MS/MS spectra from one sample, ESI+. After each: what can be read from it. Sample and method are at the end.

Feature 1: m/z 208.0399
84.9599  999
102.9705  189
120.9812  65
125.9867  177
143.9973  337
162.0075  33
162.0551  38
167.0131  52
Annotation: Reads as calcium adduct ion (CaC7H10N3O2+). (p = 0.80). It comes off at 3.2 min.

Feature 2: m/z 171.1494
55.0548  74 [C4H7+]
67.0546  90 [C5H7+]
72.0447  567 [C3H6NO+]
83.0857  165 [C6H11+]
84.0446  518 [C4H6NO+]
86.0966  837 [C5H12N+]
88.9527  255
89.0711  863 [C3H9N2O+]
97.0078  79
109.1015  122 [C8H13+]
122.0196  170
125.9612  74
130.0504  716
130.9669  155
132.1024  240
148.9773  235
150.0144  244
171.1495  999 [C9H19N2O+ precursor]
Annotation: C9H19N2O+; most likely C9H18N2O as [M+H]+. No structure assigned. A better scan would help confirm this. (p = 0.87). It comes off at 3.6 min.

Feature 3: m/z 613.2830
126.0224  495 [C2H8NO3S+]
159.1171  81 [C12H15+]
199.1489  89 [C15H19+]
208.0643  152 [C7H14NO4S+]
209.1330  186
213.1642  96 [C16H21+]
227.1433  180 [C16H19O+]
227.1797  72 [C17H23+]
319.2424  249
320.2456  69
337.2529  546
338.2563  140
462.2678  999
463.2711  305
480.2783  333
481.2815  105
498.2888  152
516.3016  59 [C26H46NO7S+]
Annotation: Ion formula C26H49N2O10S2+; adduct and structure open. (p = 0.99). It comes off at 3.4 min.

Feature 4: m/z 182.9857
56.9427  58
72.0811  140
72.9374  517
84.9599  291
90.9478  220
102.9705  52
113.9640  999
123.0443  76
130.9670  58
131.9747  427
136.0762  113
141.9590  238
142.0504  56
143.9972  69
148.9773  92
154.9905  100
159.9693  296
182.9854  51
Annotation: Likely inorganic or metal-containing ion. (p = 0.80). It comes off at 3.3 min.

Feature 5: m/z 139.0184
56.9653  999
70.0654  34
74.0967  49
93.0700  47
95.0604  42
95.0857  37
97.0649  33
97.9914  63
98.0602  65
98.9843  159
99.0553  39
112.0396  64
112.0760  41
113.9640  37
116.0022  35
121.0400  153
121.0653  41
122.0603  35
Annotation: Likely inorganic or metal-containing ion. A better scan would help confirm this. (p = 0.77). It comes off at 3.3 min.

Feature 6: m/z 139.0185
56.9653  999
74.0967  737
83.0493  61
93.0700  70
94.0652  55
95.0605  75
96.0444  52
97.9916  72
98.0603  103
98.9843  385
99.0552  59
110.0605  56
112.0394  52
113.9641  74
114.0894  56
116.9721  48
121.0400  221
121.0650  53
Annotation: Likely inorganic or metal-containing ion. A better scan would help confirm this. (p = 0.78). It comes off at 3.8 min.

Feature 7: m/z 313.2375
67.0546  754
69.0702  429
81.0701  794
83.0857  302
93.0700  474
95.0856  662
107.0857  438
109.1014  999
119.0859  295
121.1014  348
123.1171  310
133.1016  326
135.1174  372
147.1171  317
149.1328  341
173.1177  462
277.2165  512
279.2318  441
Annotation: Neutral losses: 2 H2O to 277.2165. Fragments with one fitting formula: 173.1177 C9H17O3+, 149.1328 C11H17+, 135.1174 C10H15+, 123.1171 C9H15+, 121.1014 C9H13+, 109.1014 C8H13+, 107.0857 C8H11+, 95.0856 C7H11+, 93.0700 C7H9+, 83.0857 C6H11+, 81.0701 C6H9+, 69.0702 C5H9+, 67.0546 C5H7+. No confident formula. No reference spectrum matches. It comes off at 3.8 min.

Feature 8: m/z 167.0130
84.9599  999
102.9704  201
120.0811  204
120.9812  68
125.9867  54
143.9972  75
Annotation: Reads as calcium adduct ion (CaC5H7N2O2+). (p = 0.86). It comes off at 3.7 min.

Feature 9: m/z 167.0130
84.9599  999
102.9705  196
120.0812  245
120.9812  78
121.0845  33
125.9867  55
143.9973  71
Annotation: Reads as calcium adduct ion (CaC5H7N2O2+). (p = 0.86). It comes off at 3.9 min.

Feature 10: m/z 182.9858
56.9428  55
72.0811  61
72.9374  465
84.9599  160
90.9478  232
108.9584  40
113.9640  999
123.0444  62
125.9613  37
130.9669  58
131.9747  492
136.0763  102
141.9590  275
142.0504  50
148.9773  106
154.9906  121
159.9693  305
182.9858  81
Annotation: Likely inorganic or metal-containing ion. (p = 0.80). It comes off at 3.8 min.

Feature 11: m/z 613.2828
126.0224  480 [C2H8NO3S+]
159.1170  82 [C12H15+]
180.1022  78 [C10H14NO2+]
199.1488  86 [C15H19+]
208.0644  156 [C7H14NO4S+]
209.1330  205
213.1643  71 [C16H21+]
227.1433  185 [C16H19O+]
227.1796  78 [C17H23+]
319.2422  267
320.2455  77
337.2529  525
338.2563  147
462.2678  999
463.2711  308
480.2783  297
481.2813  101
498.2887  146
Annotation: Ion formula C26H49N2O10S2+; adduct and structure open. Likely class: Steroids and steroid derivatives. (p = 0.99). It comes off at 3.6 min.

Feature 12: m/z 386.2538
81.0701  695 [C6H9+]
86.0965  479
93.0700  583 [C7H9+]
95.0857  536 [C7H11+]
105.0702  384 [C8H9+]
107.0858  520 [C8H11+]
109.0651  465 [C7H9O+]
109.1015  396 [C8H13+]
119.0860  471 [C9H11+]
121.1016  454 [C9H13+]
131.0860  379 [C10H11+]
133.1017  456 [C10H13+]
145.1016  444 [C11H13+]
149.0964  354 [C10H13O+]
159.1170  385 [C12H15+]
224.0820  920
258.0699  999
263.1642  465
Annotation: Ion formula C20H36NO6+; adduct and structure open. (p = 0.92). It comes off at 3.4 min.

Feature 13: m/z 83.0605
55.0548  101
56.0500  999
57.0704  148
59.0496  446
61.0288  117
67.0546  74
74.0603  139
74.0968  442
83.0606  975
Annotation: Tentatively Fomepizole, Cc1cn[nH]c1 (C4H6N2, [M+H]+). It comes off at 3.3 min.

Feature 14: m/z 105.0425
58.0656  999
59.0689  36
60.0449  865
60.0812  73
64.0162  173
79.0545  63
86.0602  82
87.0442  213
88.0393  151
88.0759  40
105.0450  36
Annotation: Ion formula C4H6N2Na+; adduct and structure open. This ion alone may not settle the call. Some main peaks are unassigned, so the spectrum may be mixed. It comes off at 3.6 min.

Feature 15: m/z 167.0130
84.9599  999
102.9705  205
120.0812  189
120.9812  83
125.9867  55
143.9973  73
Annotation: Reads as calcium adduct ion (CaC5H7N2O2+). (p = 0.86). It comes off at 3.5 min.

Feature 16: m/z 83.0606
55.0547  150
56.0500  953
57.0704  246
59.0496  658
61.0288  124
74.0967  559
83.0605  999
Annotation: Tentatively Fomepizole, Cc1cn[nH]c1 (C4H6N2, [M+H]+). It comes off at 3.1 min.

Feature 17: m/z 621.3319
86.0966  195 [C5H12N+]
137.0603  88 [C8H9O2+]
166.0866  51 [C9H12NO2+]
297.1236  49 [C17H17N2O3+]
299.1395  160 [C17H19N2O3+]
339.1341  53 [C19H19N2O4+]
346.1918  91 [C22H24N3O+]
348.2075  86 [C22H26N3O+]
357.1451  51 [C19H21N2O5+]
373.1762  999 [C20H25N2O5+]
374.1795  228
406.2126  55 [C24H28N3O3+]
464.2182  191 [C26H30N3O5+]
465.2250  182
466.2333  148 [C26H32N3O5+]
496.2451  68 [C27H34N3O6+]
497.2511  65
589.3026  70 [C33H41N4O6+]
Annotation: Ion formula probably C34H45N4O7+. (p = 0.74). It comes off at 3.2 min.

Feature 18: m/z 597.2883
86.0965  252 [C5H12N+]
107.0857  101 [C8H11+]
126.0224  642 [C2H8NO3S+]
135.1173  103 [C10H15+]
151.0393  103 [C8H7O3+]
161.1327  97 [C12H17+]
175.1486  108 [C13H19+]
191.0711  129 [C11H11O3+]
201.1645  207 [C15H21+]
208.0644  185 [C7H14NO4S+]
215.1803  113 [C16H23+]
281.1289  182 [C17H17N2O2+]
297.1241  124 [C17H17N2O3+]
321.2572  107 [C16H37N2O2S+]
339.2686  164 [C24H35O+]
464.2834  999
465.2868  330
482.2939  109
Annotation: Ion formula C26H49N2O9S2+; adduct and structure open. Likely class: Steroids and steroid derivatives. (p = 0.99). It comes off at 3.7 min.

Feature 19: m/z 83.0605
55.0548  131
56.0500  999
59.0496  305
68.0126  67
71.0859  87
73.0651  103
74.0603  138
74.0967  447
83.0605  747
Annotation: Tentatively Fomepizole, Cc1cn[nH]c1 (C4H6N2, [M+H]+). It comes off at 3.6 min.

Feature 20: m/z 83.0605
55.0547  179
56.0500  999 [C3H6N+]
57.0703  76
58.0432  68
59.0496  222
61.0289  79
69.8889  74
72.0908  88
74.0604  90
74.0967  363
83.0606  764 [C4H7N2+ precursor]
Annotation: Tentatively Fomepizole, Cc1cn[nH]c1 (C4H6N2, [M+H]+). Likely class: Azoles. (p = 0.62). It comes off at 3.8 min.
Chance of each structure for C4H6N2 [M+H]+: Fomepizole, Cc1cn[nH]c1 (62%) | 4-methylimidazole, Cc1cnc[nH]1 (6%) | not listed (32%)

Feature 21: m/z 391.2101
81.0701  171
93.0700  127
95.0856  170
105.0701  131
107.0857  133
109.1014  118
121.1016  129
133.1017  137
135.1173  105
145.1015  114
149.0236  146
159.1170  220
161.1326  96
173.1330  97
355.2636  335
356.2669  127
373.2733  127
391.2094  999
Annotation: Fragments with one fitting formula: 173.1330 C13H17+, 161.1326 C12H17+, 159.1170 C12H15+, 145.1015 C11H13+, 135.1173 C10H15+, 133.1017 C10H13+, 121.1016 C9H13+, 109.1014 C8H13+, 107.0857 C8H11+, 105.0701 C8H9+, 95.0856 C7H11+, 93.0700 C7H9+, 81.0701 C6H9+. No confident formula. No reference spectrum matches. It comes off at 3.4 min.

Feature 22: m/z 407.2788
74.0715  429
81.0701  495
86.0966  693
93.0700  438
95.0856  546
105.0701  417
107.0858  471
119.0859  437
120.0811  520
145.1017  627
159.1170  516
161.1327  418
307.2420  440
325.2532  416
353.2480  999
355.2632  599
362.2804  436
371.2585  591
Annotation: Neutral losses: 2 H2O to 371.2585, 3 H2O to 353.2480. Fragments with one fitting formula: 161.1327 C12H17+, 159.1170 C12H15+, 145.1017 C11H13+, 120.0811 C8H10N+, 119.0859 C9H11+, 107.0858 C8H11+, 105.0701 C8H9+, 95.0856 C7H11+, 93.0700 C7H9+, 86.0966 C5H12N+, 81.0701 C6H9+, 74.0715 C2H8N3+. Possible markers: 120.0811 (phenylalanine immonium), 86.0966 (leucine or isoleucine immonium). No confident formula. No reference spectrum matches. It comes off at 3.4 min.

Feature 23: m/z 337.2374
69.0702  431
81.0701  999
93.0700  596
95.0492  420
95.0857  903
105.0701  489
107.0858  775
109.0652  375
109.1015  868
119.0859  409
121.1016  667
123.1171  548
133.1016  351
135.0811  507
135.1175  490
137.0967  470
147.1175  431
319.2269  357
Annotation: Neutral losses: H2O to 319.2269. Fragments with one fitting formula: 147.1175 C11H15+, 137.0967 C9H13O+, 135.1175 C10H15+, 135.0811 C9H11O+, 133.1016 C10H13+, 123.1171 C9H15+, 121.1016 C9H13+, 119.0859 C9H11+, 109.1015 C8H13+, 109.0652 C7H9O+, 107.0858 C8H11+, 105.0701 C8H9+, 95.0857 C7H11+, 95.0492 C6H7O+, 93.0700 C7H9+, 81.0701 C6H9+, 69.0702 C5H9+. No confident formula. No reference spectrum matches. It comes off at 3.3 min.

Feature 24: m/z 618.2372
70.0655  234 [C4H8N+]
72.0811  139 [C4H10N+]
84.0810  54 [C5H10N+]
86.0966  556 [C5H12N+]
110.0715  60
120.0811  257 [C8H10N+]
136.0763  123 [C8H10NO+]
137.0603  139 [C8H9O2+]
148.0043  999 [C2H7NNaO3S+]
206.1181  221 [C12H16NO2+]
277.1912  115
395.2560  247
396.2601  71
454.2701  94
484.2493  130
502.2596  145
520.2723  125 [C26H43NNaO6S+]
521.2756  71
Annotation: C26H45NNaO10S2+; most likely C26H45NO10S2 as [M+Na]+. No structure assigned. A better scan would help confirm this. (p = 0.90). It comes off at 3.2 min.
Chance of each structure for C26H45NO10S2 [M+Na]+: 3-Sulfocholyltaurine, CC(CCC(=O)NCCS(=O)(=O)O)C1CCC2C3C(O)CC4CC(OS(=O)(=O)O)CCC4(C)C3CC(O)C12C (13%) | CC(CCC(=O)NCCS(=O)(=O)O)C1CCC2C3C(OS(=O)(=O)O)CC4CC(O)CCC4(C)C3CC(O)C12C (4%) | not listed (83%)

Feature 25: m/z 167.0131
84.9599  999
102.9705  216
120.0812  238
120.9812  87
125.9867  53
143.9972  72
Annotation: Reads as calcium adduct ion (CaC5H7N2O2+). (p = 0.86). It comes off at 3.3 min.

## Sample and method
Source: Mus musculus
Instrument: Q-Exactive
Preparation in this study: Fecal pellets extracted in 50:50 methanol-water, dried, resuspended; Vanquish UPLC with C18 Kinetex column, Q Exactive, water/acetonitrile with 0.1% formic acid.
Material: feces
Study: assorted dataset
